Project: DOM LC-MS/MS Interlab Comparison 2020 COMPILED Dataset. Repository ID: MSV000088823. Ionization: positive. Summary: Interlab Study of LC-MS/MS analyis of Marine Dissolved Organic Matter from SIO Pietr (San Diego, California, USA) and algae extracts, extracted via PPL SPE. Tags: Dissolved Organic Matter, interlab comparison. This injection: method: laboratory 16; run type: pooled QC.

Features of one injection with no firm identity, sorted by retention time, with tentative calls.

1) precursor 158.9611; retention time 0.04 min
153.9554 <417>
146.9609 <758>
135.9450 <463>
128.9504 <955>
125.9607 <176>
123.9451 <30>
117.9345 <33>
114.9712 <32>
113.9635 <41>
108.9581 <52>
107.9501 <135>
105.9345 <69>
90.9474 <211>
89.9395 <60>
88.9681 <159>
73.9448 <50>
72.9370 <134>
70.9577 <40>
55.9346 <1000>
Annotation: Reads as inorganic or metal-containing ion. (p = 0.80)

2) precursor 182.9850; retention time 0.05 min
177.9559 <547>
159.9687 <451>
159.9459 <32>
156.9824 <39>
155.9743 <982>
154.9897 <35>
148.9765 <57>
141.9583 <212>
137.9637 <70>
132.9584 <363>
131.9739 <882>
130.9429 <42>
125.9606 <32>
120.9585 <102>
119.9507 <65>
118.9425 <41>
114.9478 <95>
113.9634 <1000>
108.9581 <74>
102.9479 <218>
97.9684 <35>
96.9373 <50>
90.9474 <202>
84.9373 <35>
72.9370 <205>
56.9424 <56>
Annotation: Reads as inorganic or metal-containing ion. (p = 0.80)

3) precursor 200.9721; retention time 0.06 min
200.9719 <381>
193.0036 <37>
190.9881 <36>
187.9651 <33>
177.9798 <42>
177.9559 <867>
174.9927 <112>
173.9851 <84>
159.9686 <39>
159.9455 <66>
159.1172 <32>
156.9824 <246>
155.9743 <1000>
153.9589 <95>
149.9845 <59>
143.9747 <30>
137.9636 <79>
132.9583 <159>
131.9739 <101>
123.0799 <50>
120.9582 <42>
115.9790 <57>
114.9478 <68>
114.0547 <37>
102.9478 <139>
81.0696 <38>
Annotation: Reads as inorganic or metal-containing ion. (p = 0.80)

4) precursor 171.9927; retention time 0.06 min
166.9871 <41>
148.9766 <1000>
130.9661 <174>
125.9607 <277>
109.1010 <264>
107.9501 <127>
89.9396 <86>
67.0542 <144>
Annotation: Reads as inorganic or metal-containing ion. (p = 0.80)

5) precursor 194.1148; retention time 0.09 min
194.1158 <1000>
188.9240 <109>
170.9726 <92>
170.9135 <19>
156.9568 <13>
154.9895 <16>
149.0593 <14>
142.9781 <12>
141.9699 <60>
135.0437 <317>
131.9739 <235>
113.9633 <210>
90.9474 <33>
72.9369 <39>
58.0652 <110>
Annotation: Composition C9H17NNaO2+; not identified further. Another ion of the same compound would help confirm this.

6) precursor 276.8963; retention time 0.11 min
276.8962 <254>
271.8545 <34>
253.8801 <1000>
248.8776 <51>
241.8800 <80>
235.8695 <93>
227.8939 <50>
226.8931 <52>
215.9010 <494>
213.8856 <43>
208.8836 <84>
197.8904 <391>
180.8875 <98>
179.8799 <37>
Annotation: Reads as inorganic or metal-containing ion. (p = 0.80)

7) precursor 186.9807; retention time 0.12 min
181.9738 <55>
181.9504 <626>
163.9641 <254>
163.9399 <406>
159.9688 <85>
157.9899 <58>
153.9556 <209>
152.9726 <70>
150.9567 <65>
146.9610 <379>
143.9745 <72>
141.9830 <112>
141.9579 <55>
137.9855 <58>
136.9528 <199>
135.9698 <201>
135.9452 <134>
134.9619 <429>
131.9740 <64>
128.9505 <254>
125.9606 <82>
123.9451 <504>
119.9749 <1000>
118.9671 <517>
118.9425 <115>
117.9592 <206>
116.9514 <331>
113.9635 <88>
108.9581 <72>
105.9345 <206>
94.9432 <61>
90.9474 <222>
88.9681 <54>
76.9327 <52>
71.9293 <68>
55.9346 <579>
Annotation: Reads as inorganic or metal-containing ion. (p = 0.80)

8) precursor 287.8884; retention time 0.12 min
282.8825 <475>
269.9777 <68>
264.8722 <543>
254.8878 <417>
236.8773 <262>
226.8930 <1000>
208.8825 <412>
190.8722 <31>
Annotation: Reads as inorganic or metal-containing ion. (p = 0.80)

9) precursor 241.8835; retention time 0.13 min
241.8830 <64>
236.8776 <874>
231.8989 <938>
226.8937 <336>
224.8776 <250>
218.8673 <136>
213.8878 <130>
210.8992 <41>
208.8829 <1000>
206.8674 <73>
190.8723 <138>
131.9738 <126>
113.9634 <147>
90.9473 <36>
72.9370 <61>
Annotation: Reads as inorganic or metal-containing ion. (p = 0.80)

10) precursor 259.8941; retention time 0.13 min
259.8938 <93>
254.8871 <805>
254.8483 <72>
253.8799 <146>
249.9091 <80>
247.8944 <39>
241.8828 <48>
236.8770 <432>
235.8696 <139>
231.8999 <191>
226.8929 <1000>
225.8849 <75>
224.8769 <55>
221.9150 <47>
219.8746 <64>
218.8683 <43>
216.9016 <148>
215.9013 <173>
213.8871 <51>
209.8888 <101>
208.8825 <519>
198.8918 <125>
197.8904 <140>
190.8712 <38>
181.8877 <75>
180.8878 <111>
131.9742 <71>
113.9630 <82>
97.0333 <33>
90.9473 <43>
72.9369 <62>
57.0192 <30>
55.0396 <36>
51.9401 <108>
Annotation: Reads as inorganic or metal-containing ion. (p = 0.80)

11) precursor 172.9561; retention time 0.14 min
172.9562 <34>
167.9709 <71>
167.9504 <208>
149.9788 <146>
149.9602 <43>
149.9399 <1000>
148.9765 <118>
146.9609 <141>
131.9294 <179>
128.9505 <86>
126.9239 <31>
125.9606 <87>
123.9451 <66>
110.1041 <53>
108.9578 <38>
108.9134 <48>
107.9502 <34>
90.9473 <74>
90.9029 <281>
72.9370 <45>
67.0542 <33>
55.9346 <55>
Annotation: Reads as inorganic or metal-containing ion. (p = 0.80)

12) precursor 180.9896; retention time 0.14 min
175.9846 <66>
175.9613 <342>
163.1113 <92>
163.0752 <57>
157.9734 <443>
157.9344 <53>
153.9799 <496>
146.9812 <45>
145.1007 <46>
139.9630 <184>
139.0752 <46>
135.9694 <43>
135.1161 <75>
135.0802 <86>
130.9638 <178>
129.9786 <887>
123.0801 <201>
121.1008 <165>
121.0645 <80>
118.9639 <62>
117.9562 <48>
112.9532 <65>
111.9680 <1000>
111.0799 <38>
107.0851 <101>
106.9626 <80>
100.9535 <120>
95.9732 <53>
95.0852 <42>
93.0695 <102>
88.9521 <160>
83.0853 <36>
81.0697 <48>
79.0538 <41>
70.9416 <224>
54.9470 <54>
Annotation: Reads as inorganic or metal-containing ion. This scan alone may not settle the call. (p = 0.78)

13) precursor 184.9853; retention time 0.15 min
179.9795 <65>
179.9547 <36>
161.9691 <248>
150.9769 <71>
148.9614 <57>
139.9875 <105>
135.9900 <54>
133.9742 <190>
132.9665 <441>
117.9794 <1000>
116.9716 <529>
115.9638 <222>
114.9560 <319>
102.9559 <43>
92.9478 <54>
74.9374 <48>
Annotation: Reads as inorganic or metal-containing ion. (p = 0.80)

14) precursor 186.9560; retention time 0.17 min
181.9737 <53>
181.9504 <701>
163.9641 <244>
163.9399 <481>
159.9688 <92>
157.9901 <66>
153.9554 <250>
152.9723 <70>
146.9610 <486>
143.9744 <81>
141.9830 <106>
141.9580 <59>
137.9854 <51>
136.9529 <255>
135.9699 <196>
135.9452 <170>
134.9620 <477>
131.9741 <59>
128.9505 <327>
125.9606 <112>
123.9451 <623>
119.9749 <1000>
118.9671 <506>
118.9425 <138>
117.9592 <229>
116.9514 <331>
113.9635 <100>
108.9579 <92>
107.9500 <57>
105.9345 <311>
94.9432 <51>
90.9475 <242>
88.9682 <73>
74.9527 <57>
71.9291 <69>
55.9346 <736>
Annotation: Reads as inorganic or metal-containing ion. (p = 0.80)

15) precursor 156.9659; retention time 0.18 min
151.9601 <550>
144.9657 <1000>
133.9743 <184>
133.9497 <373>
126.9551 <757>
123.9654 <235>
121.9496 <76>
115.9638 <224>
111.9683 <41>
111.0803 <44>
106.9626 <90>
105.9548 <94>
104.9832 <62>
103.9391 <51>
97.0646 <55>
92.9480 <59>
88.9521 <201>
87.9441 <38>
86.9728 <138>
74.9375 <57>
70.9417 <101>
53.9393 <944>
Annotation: Reads as inorganic or metal-containing ion. (p = 0.80)

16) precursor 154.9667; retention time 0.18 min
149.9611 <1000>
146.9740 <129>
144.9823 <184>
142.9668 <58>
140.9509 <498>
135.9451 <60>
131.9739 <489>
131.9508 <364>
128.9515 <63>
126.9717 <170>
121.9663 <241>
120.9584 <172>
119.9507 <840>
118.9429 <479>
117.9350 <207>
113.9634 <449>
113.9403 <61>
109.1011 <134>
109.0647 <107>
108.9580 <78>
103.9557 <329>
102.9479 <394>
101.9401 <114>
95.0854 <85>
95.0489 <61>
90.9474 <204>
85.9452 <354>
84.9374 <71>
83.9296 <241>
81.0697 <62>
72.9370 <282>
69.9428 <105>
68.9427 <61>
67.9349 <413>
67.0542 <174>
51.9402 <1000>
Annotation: Reads as inorganic or metal-containing ion. (p = 0.80)
